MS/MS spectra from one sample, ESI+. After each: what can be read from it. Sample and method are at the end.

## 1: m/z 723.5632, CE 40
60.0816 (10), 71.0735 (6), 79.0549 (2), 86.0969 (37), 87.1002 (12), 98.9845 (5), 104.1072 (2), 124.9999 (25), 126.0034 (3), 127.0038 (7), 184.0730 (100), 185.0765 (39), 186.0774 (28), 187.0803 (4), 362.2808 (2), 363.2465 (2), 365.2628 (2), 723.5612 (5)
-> Fragments with one fitting formula: 127.0038 C5H3O4+, 86.0969 C5H12N+, 60.0816 C3H10N+. Tentative formulas, best first: C38H80N2O8P+ 0.23. Elutes at 446 s.

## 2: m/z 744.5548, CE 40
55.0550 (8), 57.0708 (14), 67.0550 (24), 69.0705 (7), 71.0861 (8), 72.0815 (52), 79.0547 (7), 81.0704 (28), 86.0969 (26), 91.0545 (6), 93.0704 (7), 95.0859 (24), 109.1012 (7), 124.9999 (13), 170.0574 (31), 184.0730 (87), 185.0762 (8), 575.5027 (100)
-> C41H79NO8P+; most likely C41H78NO8P as [M+H]+. No structure assigned. Likely class: Glycerophospholipids. Elutes at 449 s.
Structure candidates for C41H78NO8P [M+H]+, most likely first: CCCCCC=CCC=CCCCCCCCC(=O)OCC(COP(=O)(O)OCCN(C)C)OC(=O)CCCCCCCCCCCCCCC: 0.13 | CCCCCC=CCC=CCCCCCCCCCC(=O)OCC(COP(=O)(O)OCCN(C)C)OC(=O)CCCCCCCCCCCCC: 0.11 | CCCCCC=CCC=CCCCCCCCCCC(=O)OC(COC(=O)CCCCCCCCCCCCC)COP(=O)(O)OCCN(C)C: 0.09 | CCCCCC=CCC=CCCCCCCCC(=O)OC(COC(=O)CCCCCCCCCCCCCCC)COP(=O)(O)OCCN(C)C: 0.05 | other: 0.62
Peaks: m/z 55.0550 C4H7+ | m/z 57.0708 C4H9+ | m/z 67.0550 C5H7+ | m/z 69.0705 C5H9+ | m/z 71.0861 C5H11+ | m/z 72.0815 C4H10N+ | m/z 79.0547 C6H7+ | m/z 81.0704 C6H9+ | m/z 86.0969 C5H12N+ | m/z 91.0545 C7H7+ | m/z 93.0704 C7H9+ | m/z 95.0859 C7H11+ | m/z 109.1012 C8H13+ | m/z 124.9999 C2H6O4P+ | m/z 170.0574 C4H13NO4P+ | m/z 575.5027 C37H67O4+

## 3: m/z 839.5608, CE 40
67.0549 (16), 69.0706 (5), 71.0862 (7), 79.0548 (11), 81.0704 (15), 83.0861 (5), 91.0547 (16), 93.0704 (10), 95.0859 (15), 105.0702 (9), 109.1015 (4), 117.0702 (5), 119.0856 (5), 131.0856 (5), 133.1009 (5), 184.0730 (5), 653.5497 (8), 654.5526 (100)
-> Best ion formula, uncertain: C48H81NaO8P+. Another ion of the same compound would help confirm this. Elutes at 450 s.
Peaks: m/z 67.0549 C5H7+ | m/z 69.0706 C5H9+ | m/z 71.0862 C5H11+ | m/z 79.0548 C6H7+ | m/z 81.0704 C6H9+ | m/z 83.0861 C6H11+ | m/z 91.0547 C7H7+ | m/z 93.0704 C7H9+ | m/z 95.0859 C7H11+ | m/z 105.0702 C8H9+ | m/z 109.1015 C8H13+ | m/z 117.0702 C9H9+ | m/z 119.0856 C9H11+ | m/z 131.0856 C10H11+ | m/z 133.1009 C10H13+

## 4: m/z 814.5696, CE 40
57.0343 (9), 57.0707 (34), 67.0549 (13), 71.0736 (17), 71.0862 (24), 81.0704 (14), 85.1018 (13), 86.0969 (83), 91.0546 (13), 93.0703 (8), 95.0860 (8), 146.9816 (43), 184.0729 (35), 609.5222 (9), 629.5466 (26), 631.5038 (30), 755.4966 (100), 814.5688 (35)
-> Probably PC O-38:6, C46H82NO7P, as [M+Na]+. Elutes at 452 s.
Peaks: m/z 57.0343 C3H5O+ | m/z 57.0707 C4H9+ | m/z 67.0549 C5H7+ | m/z 71.0862 C5H11+ | m/z 81.0704 C6H9+ | m/z 85.1018 C6H13+ | m/z 86.0969 C5H12N+ | m/z 91.0546 C7H7+ | m/z 93.0703 C7H9+ | m/z 95.0860 C7H11+ | m/z 146.9816 C2H5NaO4P+ | m/z 755.4966 C43H73NaO7P+ | m/z 814.5688 C46H82NNaO7P+ (precursor)

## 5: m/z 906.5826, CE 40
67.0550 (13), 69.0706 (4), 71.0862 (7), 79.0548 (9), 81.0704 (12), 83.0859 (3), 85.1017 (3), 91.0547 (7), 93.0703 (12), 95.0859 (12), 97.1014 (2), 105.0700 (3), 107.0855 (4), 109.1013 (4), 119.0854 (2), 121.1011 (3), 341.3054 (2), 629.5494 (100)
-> Fragments with one fitting formula: 95.0859 C7H11+, 93.0703 C7H9+, 91.0547 C7H7+, 81.0704 C6H9+, 79.0548 C6H7+, 71.0862 C5H11+, 67.0550 C5H7+. The spectrum may be mixed. Elutes at 452 s.

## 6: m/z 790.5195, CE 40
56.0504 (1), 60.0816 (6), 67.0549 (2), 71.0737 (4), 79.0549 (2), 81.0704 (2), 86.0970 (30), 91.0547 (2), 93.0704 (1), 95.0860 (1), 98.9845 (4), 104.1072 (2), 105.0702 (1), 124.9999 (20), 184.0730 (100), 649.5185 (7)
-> Best ion formula, uncertain: C41H77NO11P+. The spectrum may be mixed. Elutes at 453 s.
Peaks: m/z 60.0816 C3H10N+ | m/z 86.0970 C5H12N+ | m/z 98.9845 H4O4P+ | m/z 124.9999 C2H6O4P+ | m/z 649.5185 C36H74O7P+

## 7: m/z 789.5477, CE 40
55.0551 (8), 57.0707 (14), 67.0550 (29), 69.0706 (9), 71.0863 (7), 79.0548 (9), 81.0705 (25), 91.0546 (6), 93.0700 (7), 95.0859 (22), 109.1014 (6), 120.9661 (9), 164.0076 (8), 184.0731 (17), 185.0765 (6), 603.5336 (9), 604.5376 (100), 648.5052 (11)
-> Probably PS 36:2, C42H78NO10P, as [M+H]+. What was isolated is the M+1 isotope of that ion. Elutes at 455 s.

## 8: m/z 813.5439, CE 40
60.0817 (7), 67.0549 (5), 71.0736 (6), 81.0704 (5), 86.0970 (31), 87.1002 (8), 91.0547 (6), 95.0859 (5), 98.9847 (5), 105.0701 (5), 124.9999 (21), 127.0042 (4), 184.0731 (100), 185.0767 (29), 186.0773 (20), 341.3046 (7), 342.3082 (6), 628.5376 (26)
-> Composition C44H79NO10P+; not identified further. Likely class: Glycerophospholipids. What was isolated is the M+1 isotope of that ion. Elutes at 455 s.

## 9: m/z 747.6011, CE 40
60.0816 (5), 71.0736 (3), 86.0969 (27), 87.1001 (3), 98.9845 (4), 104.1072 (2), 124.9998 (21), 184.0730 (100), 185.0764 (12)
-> Fragments with one fitting formula: 86.0969 C5H12N+, 60.0816 C3H10N+. Tentative formulas, best first: C41H84N2O7P+ 0.47. The spectrum may be mixed. Elutes at 458 s.

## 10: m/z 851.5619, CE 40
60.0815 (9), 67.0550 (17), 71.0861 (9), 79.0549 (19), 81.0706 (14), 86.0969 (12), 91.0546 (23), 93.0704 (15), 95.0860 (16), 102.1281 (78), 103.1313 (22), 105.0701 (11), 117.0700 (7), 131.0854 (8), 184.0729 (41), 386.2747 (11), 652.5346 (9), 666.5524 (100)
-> Composition C47H81NO10P+; not identified further. Likely class: Glycerophospholipids. What was isolated is the M+1 isotope of that ion. Elutes at 465 s.

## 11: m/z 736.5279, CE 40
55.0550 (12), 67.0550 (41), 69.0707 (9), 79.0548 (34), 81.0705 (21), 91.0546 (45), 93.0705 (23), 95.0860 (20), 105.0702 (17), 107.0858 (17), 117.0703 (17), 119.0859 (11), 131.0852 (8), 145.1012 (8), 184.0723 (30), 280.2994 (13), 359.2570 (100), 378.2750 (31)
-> Best ion formula, uncertain: C42H75NO7P+. Likely class: Glycerophospholipids. Elutes at 479 s.
Peaks: m/z 55.0550 C4H7+ | m/z 67.0550 C5H7+ | m/z 69.0707 C5H9+ | m/z 79.0548 C6H7+ | m/z 81.0705 C6H9+ | m/z 91.0546 C7H7+ | m/z 93.0705 C7H9+ | m/z 95.0860 C7H11+ | m/z 105.0702 C8H9+ | m/z 107.0858 C8H11+ | m/z 117.0703 C9H9+ | m/z 119.0859 C9H11+ | m/z 131.0852 C10H11+ | m/z 145.1012 C11H13+ | m/z 280.2994 C19H38N+ | m/z 359.2570 C23H35O3+

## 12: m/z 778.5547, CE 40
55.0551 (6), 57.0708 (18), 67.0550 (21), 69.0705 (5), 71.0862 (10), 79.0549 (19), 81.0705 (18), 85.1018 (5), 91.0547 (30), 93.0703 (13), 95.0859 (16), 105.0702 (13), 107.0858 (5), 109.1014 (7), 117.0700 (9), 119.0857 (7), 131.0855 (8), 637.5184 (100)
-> Fragments with one fitting formula: 131.0855 C10H11+, 119.0857 C9H11+, 117.0700 C9H9+, 109.1014 C8H13+, 105.0702 C8H9+, 95.0859 C7H11+, 93.0703 C7H9+, 91.0547 C7H7+, 81.0705 C6H9+, 79.0549 C6H7+, 71.0862 C5H11+, 69.0705 C5H9+, 67.0550 C5H7+, 57.0708 C4H9+, 55.0551 C4H7+. Possible markers: 91.0547 (benzyl or tropylium). The spectrum may be mixed. Elutes at 481 s.

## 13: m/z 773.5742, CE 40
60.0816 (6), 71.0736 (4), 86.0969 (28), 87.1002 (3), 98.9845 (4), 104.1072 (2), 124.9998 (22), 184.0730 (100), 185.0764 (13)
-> Fragments with one fitting formula: 86.0969 C5H12N+, 60.0816 C3H10N+. The spectrum may be mixed. Elutes at 484 s.

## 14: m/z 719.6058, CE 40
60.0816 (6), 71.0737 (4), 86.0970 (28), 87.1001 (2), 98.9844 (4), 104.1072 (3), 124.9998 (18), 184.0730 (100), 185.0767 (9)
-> C40H84N2O6P+; most likely C40H83N2O6P as [M+H]+. No structure assigned. Likely class: Sphingolipids. The spectrum may be mixed. Elutes at 486 s.
Peaks: m/z 60.0816 C3H10N+ | m/z 86.0970 C5H12N+ | m/z 124.9998 C2H6O4P+

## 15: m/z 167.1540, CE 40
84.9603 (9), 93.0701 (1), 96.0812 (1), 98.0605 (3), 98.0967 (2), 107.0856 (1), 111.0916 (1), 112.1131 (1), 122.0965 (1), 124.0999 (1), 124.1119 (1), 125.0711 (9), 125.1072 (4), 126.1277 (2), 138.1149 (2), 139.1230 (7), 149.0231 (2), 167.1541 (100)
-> Composition C10H19N2+; not identified further. Elutes at 487 s.

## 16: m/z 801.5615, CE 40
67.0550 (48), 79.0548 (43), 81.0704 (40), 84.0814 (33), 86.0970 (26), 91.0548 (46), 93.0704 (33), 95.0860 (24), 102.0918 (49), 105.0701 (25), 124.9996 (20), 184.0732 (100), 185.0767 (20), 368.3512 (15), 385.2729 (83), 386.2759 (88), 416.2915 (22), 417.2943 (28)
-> Fragments with one fitting formula: 105.0701 C8H9+, 95.0860 C7H11+, 93.0704 C7H9+, 91.0548 C7H7+, 86.0970 C5H12N+, 84.0814 C5H10N+, 81.0704 C6H9+, 79.0548 C6H7+, 67.0550 C5H7+. Possible markers: 91.0548 (benzyl or tropylium), 84.0814 (lysine or pipecolate immonium). Elutes at 494 s.

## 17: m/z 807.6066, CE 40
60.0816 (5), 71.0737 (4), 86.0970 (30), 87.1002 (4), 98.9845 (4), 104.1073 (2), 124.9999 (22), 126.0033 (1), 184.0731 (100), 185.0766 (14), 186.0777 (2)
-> Best ion formula, uncertain: C47H85NO7P+. The spectrum may be mixed. Elutes at 495 s.

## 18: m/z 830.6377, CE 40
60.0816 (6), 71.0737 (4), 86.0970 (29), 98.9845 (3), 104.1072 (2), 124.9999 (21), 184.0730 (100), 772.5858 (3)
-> Fragments with one fitting formula: 86.0970 C5H12N+, 60.0816 C3H10N+. The spectrum may be mixed. Elutes at 495 s.

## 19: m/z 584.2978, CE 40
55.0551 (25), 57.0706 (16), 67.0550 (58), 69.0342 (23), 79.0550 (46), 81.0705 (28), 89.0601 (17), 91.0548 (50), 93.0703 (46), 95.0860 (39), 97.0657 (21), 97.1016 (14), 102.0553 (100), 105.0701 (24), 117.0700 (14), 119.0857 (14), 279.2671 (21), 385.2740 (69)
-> Fragments with one fitting formula: 119.0857 C9H11+, 117.0700 C9H9+, 105.0701 C8H9+, 102.0553 C4H8NO2+, 97.1016 C7H13+, 97.0657 C6H9O+, 95.0860 C7H11+, 93.0703 C7H9+, 91.0548 C7H7+, 89.0601 C4H9O2+, 81.0705 C6H9+, 79.0550 C6H7+, 69.0342 C4H5O+, 67.0550 C5H7+, 57.0706 C4H9+, 55.0551 C4H7+. Possible markers: 91.0548 (benzyl or tropylium), 89.0601 (polyethylene glycol unit). Tentative formulas, best first: C29H47NO9P+ 0.35. Elutes at 495 s.

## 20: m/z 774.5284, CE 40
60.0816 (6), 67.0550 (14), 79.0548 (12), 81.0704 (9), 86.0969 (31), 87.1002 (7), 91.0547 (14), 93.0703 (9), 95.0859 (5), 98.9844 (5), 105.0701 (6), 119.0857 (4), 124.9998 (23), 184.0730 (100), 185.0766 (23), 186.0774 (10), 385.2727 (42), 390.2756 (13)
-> Fragments with one fitting formula: 105.0701 C8H9+, 95.0859 C7H11+, 93.0703 C7H9+, 91.0547 C7H7+, 86.0969 C5H12N+, 81.0704 C6H9+, 79.0548 C6H7+, 67.0550 C5H7+, 60.0816 C3H10N+. The spectrum may be mixed. Elutes at 496 s.

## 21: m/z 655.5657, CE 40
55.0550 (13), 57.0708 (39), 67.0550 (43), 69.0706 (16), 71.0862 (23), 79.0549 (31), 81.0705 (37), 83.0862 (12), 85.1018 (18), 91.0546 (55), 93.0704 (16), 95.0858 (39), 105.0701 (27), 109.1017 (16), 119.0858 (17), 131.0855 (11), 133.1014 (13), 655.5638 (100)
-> Best ion formula, uncertain: C43H75O4+. Elutes at 497 s.
Peaks: m/z 55.0550 C4H7+ | m/z 57.0708 C4H9+ | m/z 67.0550 C5H7+ | m/z 69.0706 C5H9+ | m/z 71.0862 C5H11+ | m/z 79.0549 C6H7+ | m/z 81.0705 C6H9+ | m/z 83.0862 C6H11+ | m/z 85.1018 C6H13+ | m/z 91.0546 C7H7+ | m/z 93.0704 C7H9+ | m/z 95.0858 C7H11+ | m/z 105.0701 C8H9+ | m/z 109.1017 C8H13+ | m/z 119.0858 C9H11+ | m/z 131.0855 C10H11+ | m/z 133.1014 C10H13+ | m/z 655.5638 C43H75O4+ (precursor)

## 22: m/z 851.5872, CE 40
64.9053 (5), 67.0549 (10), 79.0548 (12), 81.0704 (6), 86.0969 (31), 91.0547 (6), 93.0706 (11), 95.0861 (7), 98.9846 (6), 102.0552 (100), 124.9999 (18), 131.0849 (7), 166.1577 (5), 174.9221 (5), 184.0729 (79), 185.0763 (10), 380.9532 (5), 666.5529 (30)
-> Fragments with one fitting formula: 102.0552 C4H8NO2+, 95.0861 C7H11+, 93.0706 C7H9+, 91.0547 C7H7+, 86.0969 C5H12N+, 81.0704 C6H9+, 79.0548 C6H7+, 67.0549 C5H7+. Elutes at 498 s.

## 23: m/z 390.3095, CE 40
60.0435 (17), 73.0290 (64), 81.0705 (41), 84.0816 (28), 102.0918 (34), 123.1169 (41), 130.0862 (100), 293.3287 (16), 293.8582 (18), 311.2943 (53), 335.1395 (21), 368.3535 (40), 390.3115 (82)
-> Fragments with one fitting formula: 123.1169 C9H15+, 84.0816 C5H10N+, 81.0705 C6H9+, 73.0290 C3H5O2+. Possible markers: 84.0816 (lysine or pipecolate immonium). Tentative formulas, best first: C23H40N3O2+ 0.22. Elutes at 501 s.

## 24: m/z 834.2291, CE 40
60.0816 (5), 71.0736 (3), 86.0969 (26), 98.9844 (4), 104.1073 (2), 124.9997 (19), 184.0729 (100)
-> Fragments with one fitting formula: 86.0969 C5H12N+, 60.0816 C3H10N+. The spectrum may be mixed. Elutes at 502 s.

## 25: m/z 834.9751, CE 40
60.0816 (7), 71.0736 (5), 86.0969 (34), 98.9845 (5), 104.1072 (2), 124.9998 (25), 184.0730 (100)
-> Fragments with one fitting formula: 86.0969 C5H12N+, 60.0816 C3H10N+. The spectrum may be mixed. Elutes at 503 s.

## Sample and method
Sample origin: Mus musculus
Mass spectrometer: Thermo Q Exactive Plus Orbitrap
Genotype: Fgf21 floxed control (wild type)
Treatment: transverse aortic constriction
Method: positive ion mode, reversed phase C18
Time: 2 weeks post-surgery
Material: heart
Sample: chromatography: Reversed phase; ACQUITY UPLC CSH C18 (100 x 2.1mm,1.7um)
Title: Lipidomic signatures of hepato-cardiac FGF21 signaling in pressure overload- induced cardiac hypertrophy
